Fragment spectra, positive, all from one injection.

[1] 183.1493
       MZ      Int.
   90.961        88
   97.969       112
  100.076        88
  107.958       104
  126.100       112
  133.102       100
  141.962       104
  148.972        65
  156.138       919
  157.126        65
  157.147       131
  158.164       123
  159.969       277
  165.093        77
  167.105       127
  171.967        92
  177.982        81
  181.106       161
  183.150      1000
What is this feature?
The ion is C10H19N2O+. A better scan would help confirm this. Observed at 3.3 min.

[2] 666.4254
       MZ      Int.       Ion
   89.057        41
  103.075       157 C5H11O2+
  120.086        39
  131.070        34 C6H11O3+
  133.086       270 C6H13O3+
  147.101       183 C7H15O3+
  148.105        71
  177.114        71 C8H17O4+
  191.061        28
  207.056        36
  227.109        36 C15H15O2+
  265.163        41 C12H25O6+
  283.175        38 C12H27O7+
  312.239        31
  344.686        59
  353.213        43 C23H29O3+
  355.238        37 C27H31+
  390.871        39
  395.036        37
  397.252        28
  400.840        33
  411.730        28
  415.248        34
  434.197        34
  460.066        41
  517.127        34
  538.141        28
  543.053        51
  558.744        28
  565.955        34
  606.583        38
  633.353        37
  649.398       183 C29H61O15+
  650.408       136
  651.400        41
  666.428      1000 C29H64NO15+ precursor
Annotation?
Ion formula probably C29H64NO15+. Observed at 3.3 min.
Candidates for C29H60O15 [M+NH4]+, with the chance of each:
  COCCOCCOCCOCCOCCOCCOCCOCCOCCOCCOCCOCCOCCOCCO, p=0.30
  OCCOCCOCCOCCOCCOCCOCCCOCCOCCOCCOCCOCCOCCOCCO (in silico), p=0.07
  OCCOCCOCCCOCCOCCOCCOCCOCCOCCOCCOCCOCCOCCOCCO (in silico), p=0.03
  not listed, p=0.60

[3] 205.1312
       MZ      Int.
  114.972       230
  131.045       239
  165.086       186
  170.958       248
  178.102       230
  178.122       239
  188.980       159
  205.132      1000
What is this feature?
Ion formula probably C10H18N2NaO+. A better scan would help confirm this. Observed at 3.3 min.

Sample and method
Sample origin: Homo sapiens
Mass spectrometer: maXis
Preparation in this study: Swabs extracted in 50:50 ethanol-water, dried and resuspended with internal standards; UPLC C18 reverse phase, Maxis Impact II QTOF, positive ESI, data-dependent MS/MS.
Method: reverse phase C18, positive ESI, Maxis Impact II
Time: Week 7
Clinical group: healthy
Material: skin swab, upper back
Data set: Lululemon clothes study
Tags: clothes, beauty
